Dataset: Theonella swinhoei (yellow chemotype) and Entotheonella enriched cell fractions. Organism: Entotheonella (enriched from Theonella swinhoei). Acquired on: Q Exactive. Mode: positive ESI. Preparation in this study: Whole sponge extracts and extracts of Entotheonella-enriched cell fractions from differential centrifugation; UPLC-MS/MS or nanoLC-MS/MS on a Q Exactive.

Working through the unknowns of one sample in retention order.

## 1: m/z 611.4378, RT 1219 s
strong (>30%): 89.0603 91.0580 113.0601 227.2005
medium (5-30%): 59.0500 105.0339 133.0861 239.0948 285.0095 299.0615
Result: Low-mass fragments fit 113.0601 C6H9O2+, 89.0603 C4H9O2+, 59.0500 C3H7O+. Formula: undetermined. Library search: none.

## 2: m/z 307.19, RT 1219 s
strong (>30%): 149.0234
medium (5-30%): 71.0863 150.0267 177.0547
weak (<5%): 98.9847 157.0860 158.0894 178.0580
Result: Low-mass fragments fit 71.0863 C5H11+. Formula: undetermined. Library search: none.

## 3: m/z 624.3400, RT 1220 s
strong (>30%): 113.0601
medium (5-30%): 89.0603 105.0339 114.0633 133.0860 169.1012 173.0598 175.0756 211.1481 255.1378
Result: Low-mass fragments fit 113.0601 C6H9O2+, 89.0603 C4H9O2+. Formula: undetermined. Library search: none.

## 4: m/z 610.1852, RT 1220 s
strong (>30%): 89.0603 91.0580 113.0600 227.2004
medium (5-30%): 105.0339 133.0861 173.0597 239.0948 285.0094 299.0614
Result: Low-mass fragments fit 113.0600 C6H9O2+, 89.0603 C4H9O2+. Formula: undetermined. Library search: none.

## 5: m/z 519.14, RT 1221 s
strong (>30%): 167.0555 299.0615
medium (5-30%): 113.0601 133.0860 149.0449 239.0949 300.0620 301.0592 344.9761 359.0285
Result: Likely siloxane background ion. Confidence 0.95.

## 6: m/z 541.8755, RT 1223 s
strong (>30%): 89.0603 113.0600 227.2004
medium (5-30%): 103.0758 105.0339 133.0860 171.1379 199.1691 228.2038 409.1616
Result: Low-mass fragments fit 113.0600 C6H9O2+, 103.0758 C5H11O2+, 89.0603 C4H9O2+. Formula: undetermined. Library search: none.

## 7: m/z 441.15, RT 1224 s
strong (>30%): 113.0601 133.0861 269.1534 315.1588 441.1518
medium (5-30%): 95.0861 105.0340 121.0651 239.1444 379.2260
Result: Low-mass fragments fit 121.0651 C8H9O+, 113.0601 C6H9O2+, 95.0861 C7H11+. Formula: undetermined. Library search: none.

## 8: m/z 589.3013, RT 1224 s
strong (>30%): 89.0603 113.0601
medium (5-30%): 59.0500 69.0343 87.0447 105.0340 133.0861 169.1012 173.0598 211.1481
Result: Low-mass fragments fit 113.0601 C6H9O2+, 89.0603 C4H9O2+, 87.0447 C4H7O2+, 69.0343 C4H5O+, 59.0500 C3H7O+. Formula: undetermined. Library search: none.

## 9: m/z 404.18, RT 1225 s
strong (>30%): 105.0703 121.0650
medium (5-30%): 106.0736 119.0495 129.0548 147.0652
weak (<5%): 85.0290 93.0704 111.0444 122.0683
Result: Low-mass fragments fit 129.0548 C6H9O3+, 121.0650 C8H9O+, 105.0703 C8H9+. Formula: undetermined. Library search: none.

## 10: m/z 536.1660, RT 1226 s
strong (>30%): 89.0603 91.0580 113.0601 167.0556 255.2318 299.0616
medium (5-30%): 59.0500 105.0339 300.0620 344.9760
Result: Low-mass fragments fit 113.0601 C6H9O2+, 89.0603 C4H9O2+, 59.0500 C3H7O+. Formula: undetermined. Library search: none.

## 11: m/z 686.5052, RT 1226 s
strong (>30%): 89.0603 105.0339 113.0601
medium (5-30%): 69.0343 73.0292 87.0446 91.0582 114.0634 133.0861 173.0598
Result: Low-mass fragments fit 113.0601 C6H9O2+, 89.0603 C4H9O2+, 87.0446 C4H7O2+, 73.0292 C3H5O2+, 69.0343 C4H5O+. Formula: undetermined. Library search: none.

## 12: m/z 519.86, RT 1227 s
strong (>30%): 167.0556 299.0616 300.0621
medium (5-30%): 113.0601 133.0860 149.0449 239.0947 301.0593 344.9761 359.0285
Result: Likely siloxane background ion. Confidence 0.95.

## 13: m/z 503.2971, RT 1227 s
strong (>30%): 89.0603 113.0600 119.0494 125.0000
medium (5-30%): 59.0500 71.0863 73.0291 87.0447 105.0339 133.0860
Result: Low-mass fragments fit 113.0600 C6H9O2+, 89.0603 C4H9O2+, 87.0447 C4H7O2+, 73.0291 C3H5O2+, 71.0863 C5H11+, 59.0500 C3H7O+. Formula: undetermined. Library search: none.

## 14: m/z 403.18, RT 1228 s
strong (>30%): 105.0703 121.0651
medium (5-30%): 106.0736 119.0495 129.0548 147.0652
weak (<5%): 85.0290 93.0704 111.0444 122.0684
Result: Low-mass fragments fit 129.0548 C6H9O3+, 121.0651 C8H9O+, 105.0703 C8H9+. Formula: undetermined. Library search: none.

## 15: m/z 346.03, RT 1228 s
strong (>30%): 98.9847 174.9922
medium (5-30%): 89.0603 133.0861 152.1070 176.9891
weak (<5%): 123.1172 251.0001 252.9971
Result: Low-mass fragments fit 89.0603 C4H9O2+. Formula: undetermined. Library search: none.

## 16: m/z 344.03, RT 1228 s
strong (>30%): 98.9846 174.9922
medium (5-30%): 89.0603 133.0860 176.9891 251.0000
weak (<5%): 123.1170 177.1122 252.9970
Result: Low-mass fragments fit 89.0603 C4H9O2+. Formula: undetermined. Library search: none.

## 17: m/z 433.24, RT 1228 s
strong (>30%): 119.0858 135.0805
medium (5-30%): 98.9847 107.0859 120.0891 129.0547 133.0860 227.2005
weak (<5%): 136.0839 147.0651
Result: Low-mass fragments fit 119.0858 C9H11+, 107.0859 C8H11+. Formula: undetermined. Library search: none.

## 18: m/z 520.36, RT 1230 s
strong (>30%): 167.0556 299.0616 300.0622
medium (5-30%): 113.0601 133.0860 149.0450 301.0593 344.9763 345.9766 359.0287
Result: Likely siloxane background ion. Confidence 0.95.

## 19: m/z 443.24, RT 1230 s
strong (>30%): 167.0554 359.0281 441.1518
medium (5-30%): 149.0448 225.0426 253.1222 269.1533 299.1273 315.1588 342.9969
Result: Likely siloxane background ion. Confidence 0.95.

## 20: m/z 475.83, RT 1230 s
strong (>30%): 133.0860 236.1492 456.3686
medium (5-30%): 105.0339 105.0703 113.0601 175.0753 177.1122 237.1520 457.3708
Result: Low-mass fragments fit 113.0601 C6H9O2+, 105.0703 C8H9+. Formula: undetermined. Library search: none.

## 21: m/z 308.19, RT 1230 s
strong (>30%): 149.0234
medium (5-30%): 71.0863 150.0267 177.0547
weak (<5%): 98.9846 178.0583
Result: Low-mass fragments fit 71.0863 C5H11+. Formula: undetermined. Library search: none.

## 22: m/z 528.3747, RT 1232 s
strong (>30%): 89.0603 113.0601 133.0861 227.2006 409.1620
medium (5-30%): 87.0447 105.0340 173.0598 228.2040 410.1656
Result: Low-mass fragments fit 113.0601 C6H9O2+, 89.0603 C4H9O2+, 87.0447 C4H7O2+. Formula: undetermined. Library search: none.

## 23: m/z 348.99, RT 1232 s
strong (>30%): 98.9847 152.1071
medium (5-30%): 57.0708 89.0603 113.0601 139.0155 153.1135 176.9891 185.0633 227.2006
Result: Low-mass fragments fit 113.0601 C6H9O2+, 89.0603 C4H9O2+. Formula: undetermined. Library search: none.

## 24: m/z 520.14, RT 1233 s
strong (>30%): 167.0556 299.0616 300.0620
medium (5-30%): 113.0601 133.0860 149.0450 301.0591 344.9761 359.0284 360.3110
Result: Likely siloxane background ion. Confidence 0.95.

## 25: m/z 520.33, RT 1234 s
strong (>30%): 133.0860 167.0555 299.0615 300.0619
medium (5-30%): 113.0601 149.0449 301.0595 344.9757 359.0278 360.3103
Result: Likely siloxane background ion. Confidence 0.95.

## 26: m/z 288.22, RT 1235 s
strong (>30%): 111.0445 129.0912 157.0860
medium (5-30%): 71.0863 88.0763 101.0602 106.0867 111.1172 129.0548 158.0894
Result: Low-mass fragments fit 111.1172 C8H15+, 88.0763 C4H10NO+, 71.0863 C5H11+. Formula: undetermined. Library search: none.

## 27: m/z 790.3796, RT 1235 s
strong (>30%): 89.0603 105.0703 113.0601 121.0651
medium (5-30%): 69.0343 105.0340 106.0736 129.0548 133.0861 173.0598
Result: Low-mass fragments fit 129.0548 C6H9O3+, 121.0651 C8H9O+, 113.0601 C6H9O2+, 105.0703 C8H9+, 89.0603 C4H9O2+, 69.0343 C4H5O+. Formula: undetermined. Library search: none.

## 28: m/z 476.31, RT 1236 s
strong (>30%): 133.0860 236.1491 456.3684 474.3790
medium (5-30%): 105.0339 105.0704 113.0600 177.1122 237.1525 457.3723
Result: Low-mass fragments fit 113.0600 C6H9O2+, 105.0704 C8H9+. Formula: undetermined. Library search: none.

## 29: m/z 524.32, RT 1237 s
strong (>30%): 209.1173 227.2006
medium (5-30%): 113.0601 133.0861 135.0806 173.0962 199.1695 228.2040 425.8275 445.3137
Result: Low-mass fragments fit 113.0601 C6H9O2+. Formula: undetermined. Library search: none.

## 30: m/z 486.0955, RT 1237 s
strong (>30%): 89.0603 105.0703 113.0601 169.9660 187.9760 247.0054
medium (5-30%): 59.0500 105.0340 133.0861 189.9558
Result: Low-mass fragments fit 113.0601 C6H9O2+, 105.0703 C8H9+, 89.0603 C4H9O2+, 59.0500 C3H7O+. Formula: undetermined. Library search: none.
